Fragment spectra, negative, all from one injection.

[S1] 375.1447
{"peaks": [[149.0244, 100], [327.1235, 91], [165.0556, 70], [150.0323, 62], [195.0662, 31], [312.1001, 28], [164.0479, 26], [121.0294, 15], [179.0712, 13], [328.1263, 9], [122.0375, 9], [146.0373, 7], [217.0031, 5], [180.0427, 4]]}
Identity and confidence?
Tentatively COc1cc(C(O)C(CO)Oc2ccc(C=CCO)cc2OC)ccc1O (C20H24O7, [M-H]-). Confidence 0.52. CE 27.5.
Ranked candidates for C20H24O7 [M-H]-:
  COc1cc(C(O)C(CO)Oc2ccc(C=CCO)cc2OC)ccc1O (0.52)
  COc1cc(C=CCO)ccc1Oc1ccc(C(O)C(O)CO)cc1OC (0.05)
  COc1cc(C(O)C(CO)Oc2cccc(OC)c2C=CCO)ccc1O (0.05)
  not listed (0.38)
Peaks:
  327.1235 = C19H19O5-
  312.1001 = C18H16O5-•
  195.0662 = C10H11O4-
  179.0712 = C10H11O3-
  165.0556 = C9H9O3-
  164.0479 = C9H8O3-•
  150.0323 = C8H6O3-•
  149.0244 = C8H5O3-
  121.0294 = C7H5O2-

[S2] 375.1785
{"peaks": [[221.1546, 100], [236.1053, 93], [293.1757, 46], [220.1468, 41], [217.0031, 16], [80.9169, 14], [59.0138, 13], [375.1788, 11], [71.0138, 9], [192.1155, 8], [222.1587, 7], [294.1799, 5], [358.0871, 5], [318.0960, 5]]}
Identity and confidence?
Small ions: 71.0138 C3H3O2-, 59.0138 C2H3O2-. CE 27.5.

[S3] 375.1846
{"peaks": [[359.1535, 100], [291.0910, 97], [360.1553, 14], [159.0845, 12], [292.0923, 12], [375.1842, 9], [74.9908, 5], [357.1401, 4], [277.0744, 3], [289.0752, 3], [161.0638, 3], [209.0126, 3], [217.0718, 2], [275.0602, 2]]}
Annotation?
Formula candidates: C21H28ClN2O2- (59% of fragment height); C18H31O6S- (81% of fragment height). CE 27.5.

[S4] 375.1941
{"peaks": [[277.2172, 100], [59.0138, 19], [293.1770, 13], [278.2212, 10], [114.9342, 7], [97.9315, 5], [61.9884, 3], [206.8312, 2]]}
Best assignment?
Mass differences fit H3PO4 to 277.2172. Formula candidates: C18H32O6P- (62% of fragment height). Assuming C18H32O6P-: fragment formulas: 277.2172 C18H29O2-, 59.0138 C2H3O2-. CE 27.5.

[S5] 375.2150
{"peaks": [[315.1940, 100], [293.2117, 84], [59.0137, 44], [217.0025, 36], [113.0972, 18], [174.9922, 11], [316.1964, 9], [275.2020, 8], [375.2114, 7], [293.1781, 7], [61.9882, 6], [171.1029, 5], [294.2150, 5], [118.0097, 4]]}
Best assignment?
Mass differences fit C2H4O2 to 315.1940. Small ions: 171.1029 C9H15O3-, 113.0972 C7H13O-, 59.0137 C2H3O2-. CE 27.5.

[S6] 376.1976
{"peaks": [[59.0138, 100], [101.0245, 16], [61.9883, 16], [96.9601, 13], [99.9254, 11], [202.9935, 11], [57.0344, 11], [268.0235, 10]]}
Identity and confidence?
Best ion formula, uncertain: C17H30NO8-. Confidence 0.84. CE 27.5.
Peaks:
  101.0245 = C4H5O3-
  59.0138 = C2H3O2-
  57.0344 = C3H5O-

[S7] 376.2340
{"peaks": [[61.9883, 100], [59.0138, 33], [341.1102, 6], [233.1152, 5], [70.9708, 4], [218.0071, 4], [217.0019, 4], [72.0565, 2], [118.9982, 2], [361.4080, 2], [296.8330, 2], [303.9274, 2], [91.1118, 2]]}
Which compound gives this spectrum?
Small ions: 59.0138 C2H3O2-. Formula candidates: C18H34NO7- (49% of fragment height). CE 27.5.

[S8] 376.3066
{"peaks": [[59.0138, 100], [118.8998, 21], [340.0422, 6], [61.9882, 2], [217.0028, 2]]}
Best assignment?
Small ions: 59.0138 C2H3O2-. Formula candidates: C20H42NO5- (41% of fragment height). Top candidate: [M-H]- of C20H43NO5. CE 27.5.

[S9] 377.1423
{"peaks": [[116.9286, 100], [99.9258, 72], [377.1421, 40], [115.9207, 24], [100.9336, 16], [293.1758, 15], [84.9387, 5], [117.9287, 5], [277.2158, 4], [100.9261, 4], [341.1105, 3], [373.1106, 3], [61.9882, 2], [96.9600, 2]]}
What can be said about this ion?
Likely iron adduct ion: FeC16H32NO3Cl-. Confidence 0.59. CE 27.5.

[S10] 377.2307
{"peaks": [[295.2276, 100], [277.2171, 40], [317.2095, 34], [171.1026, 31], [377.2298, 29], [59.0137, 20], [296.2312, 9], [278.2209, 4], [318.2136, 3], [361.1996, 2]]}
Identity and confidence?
Mass differences fit C2H4O2 to 317.2095. Small ions: 171.1026 C9H15O3-, 59.0137 C2H3O2-. CE 27.5.

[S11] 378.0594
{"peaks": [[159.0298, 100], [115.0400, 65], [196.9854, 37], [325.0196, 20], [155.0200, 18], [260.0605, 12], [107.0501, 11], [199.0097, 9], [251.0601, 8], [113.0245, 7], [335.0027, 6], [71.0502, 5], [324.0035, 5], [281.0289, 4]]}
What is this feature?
Best ion formula, uncertain: C18H11F3NO5-. Confidence 0.58. CE 27.5.
Ranked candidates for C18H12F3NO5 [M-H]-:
  O=C(O)C(Cc1cccc(OC(F)(F)F)c1)N1C(=O)c2ccccc2C1=O (0.04)
  O=C(CN1C(=O)c2ccccc2C1=O)OCc1ccc(OC(F)(F)F)cc1 (0.03)
  O=C(O)Oc1cn(Cc2ccc(OC(F)(F)F)cc2)c2ccccc2c1=O (0.03)
  O=C(O)c1cc(-c2ccc(OCc3ccccc3OC(F)(F)F)cc2)no1 (0.03)
  not listed (0.87)
Peaks:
  159.0298 = C6H7O5-
  115.0400 = C5H7O3-
  113.0245 = C5H5O3-
  107.0501 = C7H7O-
  71.0502 = C4H7O-

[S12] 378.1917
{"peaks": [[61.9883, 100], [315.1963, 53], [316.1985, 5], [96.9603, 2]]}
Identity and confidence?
Formula candidates: C20H28NO6- (74% of fragment height). CE 27.5.

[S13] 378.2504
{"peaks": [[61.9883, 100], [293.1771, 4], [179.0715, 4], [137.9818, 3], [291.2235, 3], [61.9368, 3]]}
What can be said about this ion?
Formula candidates: C18H36NO7- (62% of fragment height). CE 27.5.

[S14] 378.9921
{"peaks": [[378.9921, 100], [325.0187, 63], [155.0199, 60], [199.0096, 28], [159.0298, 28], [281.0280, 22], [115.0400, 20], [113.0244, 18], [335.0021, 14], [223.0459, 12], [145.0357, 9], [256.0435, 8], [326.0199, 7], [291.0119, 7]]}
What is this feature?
Mass differences fit CO2 to 335.0021. Small ions: 159.0298 C6H7O5-, 115.0400 C5H7O3-, 113.0244 C5H5O3-. CE 27.5.

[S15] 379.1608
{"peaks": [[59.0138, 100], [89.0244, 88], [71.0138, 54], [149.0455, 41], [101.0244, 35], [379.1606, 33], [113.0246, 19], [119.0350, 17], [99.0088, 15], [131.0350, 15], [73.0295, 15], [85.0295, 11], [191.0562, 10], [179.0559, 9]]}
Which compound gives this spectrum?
Tentatively 3-Methyl-3-butenyl apiosyl-(1->6)-glucoside, C=C(C)CCOC1OC(COC2OCC(O)(CO)C2O)C(O)C(O)C1O or a related isomer (C16H28O10, [M-H]-). Confidence 0.51. CE 27.5.
Ranked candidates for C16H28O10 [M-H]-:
  3-Methyl-3-butenyl apiosyl-(1->6)-glucoside, C=C(C)CCOC1OC(COC2OCC(O)(CO)C2O)C(O)C(O)C1O (0.10)
  not listed (0.90)
Peaks:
  379.1606 = C16H27O10- precursor
  191.0562 = C7H11O6-
  179.0559 = C6H11O6-
  149.0455 = C5H9O5-
  131.0350 = C5H7O4-
  119.0350 = C4H7O4-
  113.0246 = C5H5O3-
  101.0244 = C4H5O3-
  99.0088 = C4H3O3-
  89.0244 = C3H5O3-
  85.0295 = C4H5O2-
  73.0295 = C3H5O2-
  71.0138 = C3H3O2-
  59.0138 = C2H3O2-

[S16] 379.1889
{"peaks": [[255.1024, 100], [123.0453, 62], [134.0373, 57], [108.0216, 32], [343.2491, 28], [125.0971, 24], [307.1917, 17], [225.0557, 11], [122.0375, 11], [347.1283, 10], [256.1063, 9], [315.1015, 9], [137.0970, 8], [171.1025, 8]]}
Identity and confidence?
Small ions: 171.1025 C9H15O3-, 137.0970 C9H13O-, 125.0971 C8H13O-, 123.0453 C7H7O2-. CE 27.5.

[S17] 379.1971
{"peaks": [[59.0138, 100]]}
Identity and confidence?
Best ion formula, uncertain: C17H31O9-. Confidence 0.73. CE 27.5.
Peaks:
  59.0138 = C2H3O2-

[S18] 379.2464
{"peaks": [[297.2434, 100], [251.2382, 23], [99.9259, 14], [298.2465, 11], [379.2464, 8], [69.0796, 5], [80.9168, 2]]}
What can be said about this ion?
No confident match or formula. CE 27.5.

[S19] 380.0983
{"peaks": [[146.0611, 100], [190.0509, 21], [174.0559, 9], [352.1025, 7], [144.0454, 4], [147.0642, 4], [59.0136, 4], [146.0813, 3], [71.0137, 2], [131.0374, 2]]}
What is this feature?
Best ion formula, uncertain: C17H18NO9-. Confidence 0.82. CE 27.5.
Peaks:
  190.0509 = C10H8NO3-
  174.0559 = C10H8NO2-
  146.0611 = C9H8NO-
  144.0454 = C9H6NO-

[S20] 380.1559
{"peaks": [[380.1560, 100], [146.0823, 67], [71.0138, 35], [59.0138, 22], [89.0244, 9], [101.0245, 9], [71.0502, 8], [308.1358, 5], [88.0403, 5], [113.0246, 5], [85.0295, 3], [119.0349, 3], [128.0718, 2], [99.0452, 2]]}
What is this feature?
[M-H]- of C15H27NO10; probably CC(C)(COC1OC(CO)C(O)C(O)C1O)C(O)C(=O)NCCC(=O)O or a near isomer. Confidence 0.71. CE 27.5.
Ranked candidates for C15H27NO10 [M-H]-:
  CC(C)(COC1OC(CO)C(O)C(O)C1O)C(O)C(=O)NCCC(=O)O (0.71)
  not listed (0.29)
Peaks:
  380.1560 = C15H26NO10- precursor
  308.1358 = C12H22NO8-
  146.0823 = C6H12NO3-
  119.0349 = C4H7O4-
  113.0246 = C5H5O3-
  101.0245 = C4H5O3-
  89.0244 = C3H5O3-
  88.0403 = C3H6NO2-
  85.0295 = C4H5O2-
  71.0502 = C4H7O-
  71.0138 = C3H3O2-
  59.0138 = C2H3O2-

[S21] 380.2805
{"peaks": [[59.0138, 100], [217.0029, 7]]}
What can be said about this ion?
Best ion formula, uncertain: C22H38NO4-. Confidence 0.58. CE 27.5.
Peaks:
  59.0138 = C2H3O2-

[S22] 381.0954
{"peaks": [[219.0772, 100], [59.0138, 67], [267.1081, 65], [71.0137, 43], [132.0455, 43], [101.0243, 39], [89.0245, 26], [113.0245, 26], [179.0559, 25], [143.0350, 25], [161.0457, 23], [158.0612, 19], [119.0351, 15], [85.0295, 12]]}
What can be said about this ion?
Best ion formula, uncertain: C15H22ClO9-. Confidence 0.58. CE 27.5.
Ranked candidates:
  Deutzioside, CC1=COC(OC2OC(CO)C(O)C(O)C2O)C2C3OC3C(O)C12 as [M+Cl]- (0.11)
  CC1(O)C(O)C(O)C(OC2OC=CC3CCC(O)C32)OC1(O)C(O)Cl as [M-H]- (0.06)
  CC1=COC(OC2OC(CO)C(O)C(O)C2O)C2C(O)C(Cl)C(O)C12 as [M-H]- (0.06)
  OCC1OC(OC2OC=CC3C(O)CC(O)(CCl)C23)C(O)C(O)C1O as [M-H]- (0.03)
  not listed (0.74)
Peaks:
  267.1081 = C10H19O8-
  179.0559 = C6H11O6-
  161.0457 = C6H9O5-
  143.0350 = C6H7O4-
  119.0351 = C4H7O4-
  113.0245 = C5H5O3-
  101.0243 = C4H5O3-
  89.0245 = C3H5O3-
  85.0295 = C4H5O2-
  71.0137 = C3H3O2-
  59.0138 = C2H3O2-

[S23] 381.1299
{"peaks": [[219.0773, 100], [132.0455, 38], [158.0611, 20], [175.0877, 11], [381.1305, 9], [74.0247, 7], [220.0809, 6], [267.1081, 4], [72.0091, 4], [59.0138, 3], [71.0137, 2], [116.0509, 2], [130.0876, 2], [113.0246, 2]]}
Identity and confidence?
C17H21N2O8-; most likely C17H22N2O8 as [M-H]-. No structure assigned. Confidence 0.82. CE 27.5.
Peaks:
  381.1305 = C17H21N2O8- precursor
  219.0773 = C11H11N2O3-
  175.0877 = C10H11N2O-
  158.0611 = C10H8NO-
  132.0455 = C8H6NO-
  74.0247 = C2H4NO2-

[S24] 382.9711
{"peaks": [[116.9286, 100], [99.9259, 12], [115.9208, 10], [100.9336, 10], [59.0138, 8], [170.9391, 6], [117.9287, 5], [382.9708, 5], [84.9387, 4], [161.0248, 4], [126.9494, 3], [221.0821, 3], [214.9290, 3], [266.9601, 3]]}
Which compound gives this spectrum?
Reads as inorganic or metal-containing ion. Confidence 0.80. CE 27.5.

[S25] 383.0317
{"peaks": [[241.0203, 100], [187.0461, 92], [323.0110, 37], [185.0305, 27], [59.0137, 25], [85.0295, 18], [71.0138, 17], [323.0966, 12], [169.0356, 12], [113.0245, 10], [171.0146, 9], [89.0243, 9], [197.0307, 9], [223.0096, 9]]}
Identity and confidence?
Mass differences fit C2H4O2 to 323.0110. Formula candidates: C11H16N2O9PS- (93% of fragment height). Top candidate: [M-H]- of C11H17N2O9PS. Assuming C11H16N2O9PS-: peaks explained: 323.0110 C9H12N2O7PS-, 113.0245 C5H5O3-, 89.0243 C3H5O3-, 85.0295 C4H5O2-, 71.0138 C3H3O2-, 59.0137 C2H3O2-. CE 27.5.

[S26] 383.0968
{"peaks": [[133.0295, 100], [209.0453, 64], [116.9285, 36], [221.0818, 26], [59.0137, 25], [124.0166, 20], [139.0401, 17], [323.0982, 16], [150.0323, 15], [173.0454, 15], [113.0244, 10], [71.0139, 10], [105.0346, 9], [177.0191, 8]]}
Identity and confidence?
Small ions: 139.0401 C7H7O3-, 113.0244 C5H5O3-, 71.0139 C3H3O2-, 59.0137 C2H3O2-. CE 27.5.

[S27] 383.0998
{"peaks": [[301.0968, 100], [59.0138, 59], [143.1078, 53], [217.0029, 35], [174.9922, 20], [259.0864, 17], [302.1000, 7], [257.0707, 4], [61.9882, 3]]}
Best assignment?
Small ions: 143.1078 C8H15O2-, 59.0138 C2H3O2-. CE 27.5.

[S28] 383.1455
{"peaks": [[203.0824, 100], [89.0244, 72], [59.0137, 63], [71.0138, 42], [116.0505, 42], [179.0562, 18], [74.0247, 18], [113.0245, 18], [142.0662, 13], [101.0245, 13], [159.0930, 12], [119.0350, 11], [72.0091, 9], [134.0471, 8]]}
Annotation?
Mass differences fit C6H12O6 to 203.0824. Formula candidates: C17H23N2O8- (94% of fragment height). Top candidate: [M-H]- of C17H24N2O8. Assuming C17H23N2O8-: main product ions: 203.0824 C11H11N2O2-, 179.0562 C6H11O6-, 159.0930 C10H11N2-, 142.0662 C10H8N-, 119.0350 C4H7O4-, 116.0505 C8H6N-, 113.0245 C5H5O3-, 101.0245 C4H5O3-, 89.0244 C3H5O3-, 74.0247 C2H4NO2-, 72.0091 C2H2NO2-, 71.0138 C3H3O2-, 59.0137 C2H3O2-. CE 27.5.

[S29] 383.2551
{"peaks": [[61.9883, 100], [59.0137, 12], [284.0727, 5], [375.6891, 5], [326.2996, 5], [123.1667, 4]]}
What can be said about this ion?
Best ion formula, uncertain: C20H35N2O5-. Confidence 0.84. CE 27.5.
Peaks:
  59.0137 = C2H3O2-

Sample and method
Species named by the depositors: Stemona japonica
Instrument: Q Exactive
Title: Reference metabolome of Stemona japonica, several tissues, redundant spectra removed
